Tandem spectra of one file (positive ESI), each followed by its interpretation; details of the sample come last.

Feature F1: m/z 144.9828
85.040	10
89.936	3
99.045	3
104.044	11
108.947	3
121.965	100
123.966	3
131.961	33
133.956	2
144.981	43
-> Likely inorganic or metal-containing ion. Retention time: 9.8 min.

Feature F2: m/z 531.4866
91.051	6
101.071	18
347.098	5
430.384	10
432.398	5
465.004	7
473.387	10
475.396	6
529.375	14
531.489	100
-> Ion formula C32H64N2NaO2+; adduct and structure open. This ion alone may not settle the call. Retention time: 9.8 min.

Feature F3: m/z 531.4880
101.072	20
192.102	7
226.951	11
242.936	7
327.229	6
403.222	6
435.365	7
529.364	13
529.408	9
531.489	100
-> Best ion formula, uncertain: C32H64N2NaO2+. This ion alone may not settle the call. Retention time: 9.8 min.

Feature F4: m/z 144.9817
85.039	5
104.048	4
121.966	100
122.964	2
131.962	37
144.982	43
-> Likely inorganic or metal-containing ion. Retention time: 9.8 min.

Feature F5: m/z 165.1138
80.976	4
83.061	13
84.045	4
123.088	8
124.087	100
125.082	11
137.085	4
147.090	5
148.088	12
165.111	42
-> Ion formula C8H13N4+; adduct and structure open. A better scan would help confirm this. Retention time: 9.9 min.
Peak assignments: 83.061 = C4H7N2+ loss of C4H6N2 | 124.087 = C6H10N3+ loss of C2H3N | 125.082 = C5H9N4+ loss of C3H4 | 148.088 = C8H10N3+ loss of NH3

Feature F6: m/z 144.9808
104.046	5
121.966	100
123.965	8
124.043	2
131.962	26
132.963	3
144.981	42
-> Likely inorganic or metal-containing ion. Retention time: 9.9 min.

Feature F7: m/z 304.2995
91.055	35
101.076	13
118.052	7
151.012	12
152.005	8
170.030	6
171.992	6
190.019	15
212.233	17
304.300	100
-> Best ion formula, uncertain: C21H38N+. Retention time: 9.9 min.

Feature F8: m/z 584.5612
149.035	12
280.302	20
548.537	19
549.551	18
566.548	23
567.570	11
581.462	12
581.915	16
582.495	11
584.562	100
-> Ion formula C36H74NO4+; adduct and structure open. Retention time: 9.9 min.

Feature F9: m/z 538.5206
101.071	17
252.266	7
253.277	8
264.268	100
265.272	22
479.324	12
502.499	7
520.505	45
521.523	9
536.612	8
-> Probably Cer 34:1;O2, C34H67NO3, as [M+H]+. Retention time: 9.9 min.
Peak assignments: 264.268 = C18H34N+ | 502.499 = C34H64NO+ loss of 2 H2O

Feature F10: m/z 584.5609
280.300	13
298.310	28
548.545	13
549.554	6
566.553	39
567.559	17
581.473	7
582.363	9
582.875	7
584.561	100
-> Likely formula C36H73NO4 ([M+H]+, ion C36H74NO4+). Retention time: 9.9 min.

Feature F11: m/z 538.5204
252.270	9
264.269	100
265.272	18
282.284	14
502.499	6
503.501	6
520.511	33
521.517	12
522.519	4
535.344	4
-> Tentatively the lipid Cer 34:1;O2 (C34H67NO3, [M+H]+). A better scan would help confirm this. Retention time: 9.9 min.
Peak assignments: 264.269 = C18H34N+ | 502.499 = C34H64NO+ loss of 2 H2O | 520.511 = C34H66NO2+ loss of H2O

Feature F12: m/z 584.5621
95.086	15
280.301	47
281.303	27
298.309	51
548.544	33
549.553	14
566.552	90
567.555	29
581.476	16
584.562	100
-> Likely formula C36H73NO4 ([M+H]+, ion C36H74NO4+). Retention time: 9.9 min.

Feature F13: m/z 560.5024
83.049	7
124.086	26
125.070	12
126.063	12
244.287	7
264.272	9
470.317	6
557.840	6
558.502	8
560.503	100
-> Ion formula C36H66NO3+; adduct and structure open. A better scan would help confirm this. Retention time: 10.0 min.

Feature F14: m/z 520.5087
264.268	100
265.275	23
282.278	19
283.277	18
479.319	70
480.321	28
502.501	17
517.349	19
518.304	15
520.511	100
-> Ion formula C34H66NO2+; adduct and structure open. Retention time: 10.0 min.

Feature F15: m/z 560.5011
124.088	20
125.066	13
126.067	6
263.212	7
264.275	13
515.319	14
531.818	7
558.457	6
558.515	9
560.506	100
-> Best ion formula, uncertain: C36H66NO3+. A better scan would help confirm this. Retention time: 10.0 min.

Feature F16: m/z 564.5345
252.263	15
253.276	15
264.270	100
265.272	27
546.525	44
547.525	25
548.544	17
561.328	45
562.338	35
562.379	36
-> Probably Cer 36:2;O2, C36H69NO3, as [M+H]+. Retention time: 10.0 min.

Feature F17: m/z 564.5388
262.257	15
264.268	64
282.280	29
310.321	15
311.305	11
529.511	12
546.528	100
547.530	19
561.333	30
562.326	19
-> Neutral losses: H2O to 546.528. Retention time: 10.0 min.

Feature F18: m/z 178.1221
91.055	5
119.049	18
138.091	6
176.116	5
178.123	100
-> Likely formula C11H15NO ([M+H]+, ion C11H16NO+). Retention time: 10.0 min.
Peak assignments: 91.055 = C7H7+ loss of C4H9NO | 119.049 = C8H7O+ loss of C3H9N | 138.091 = C8H12NO+ loss of C3H4 | 178.123 = C11H16NO+ precursor

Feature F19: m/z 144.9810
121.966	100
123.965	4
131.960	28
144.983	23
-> Likely inorganic or metal-containing ion. Retention time: 10.1 min.

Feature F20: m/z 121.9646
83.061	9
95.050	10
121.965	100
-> Likely inorganic or metal-containing ion. A better scan would help confirm this. Retention time: 10.2 min.

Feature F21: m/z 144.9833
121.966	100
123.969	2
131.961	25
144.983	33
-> Ion formula C5H2N2NaS+; adduct and structure open. A better scan would help confirm this. Much of the strong signal is not assigned to this ion. Retention time: 10.2 min.

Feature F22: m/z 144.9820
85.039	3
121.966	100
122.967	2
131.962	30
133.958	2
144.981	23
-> Likely inorganic or metal-containing ion. Retention time: 10.2 min.

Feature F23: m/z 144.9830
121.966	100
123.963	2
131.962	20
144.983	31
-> Likely inorganic or metal-containing ion. Retention time: 10.2 min.

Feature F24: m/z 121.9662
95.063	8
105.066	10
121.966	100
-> Likely inorganic or metal-containing ion. A better scan would help confirm this. Retention time: 10.2 min.

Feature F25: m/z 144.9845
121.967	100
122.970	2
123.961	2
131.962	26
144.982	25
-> Likely inorganic or metal-containing ion. A better scan would help confirm this. Retention time: 10.2 min.

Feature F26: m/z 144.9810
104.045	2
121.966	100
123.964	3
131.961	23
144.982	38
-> Likely inorganic or metal-containing ion. Retention time: 10.3 min.

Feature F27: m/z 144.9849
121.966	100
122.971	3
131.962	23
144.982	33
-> Likely inorganic or metal-containing ion. A better scan would help confirm this. Retention time: 10.3 min.

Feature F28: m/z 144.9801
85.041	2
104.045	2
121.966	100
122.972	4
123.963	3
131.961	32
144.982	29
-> Likely inorganic or metal-containing ion. Retention time: 10.4 min.

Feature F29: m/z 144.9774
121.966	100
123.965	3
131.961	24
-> Likely inorganic or metal-containing ion. Retention time: 10.4 min.

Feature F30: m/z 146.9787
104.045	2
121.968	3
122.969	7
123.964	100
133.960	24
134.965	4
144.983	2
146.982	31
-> Likely inorganic or metal-containing ion. Retention time: 10.4 min.

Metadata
Species: Homo sapiens
Instrument: maXis
Study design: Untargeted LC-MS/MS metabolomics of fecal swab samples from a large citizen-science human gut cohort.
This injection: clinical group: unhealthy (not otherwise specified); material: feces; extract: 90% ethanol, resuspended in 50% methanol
Dataset: AmericanGut3K dataset
Repository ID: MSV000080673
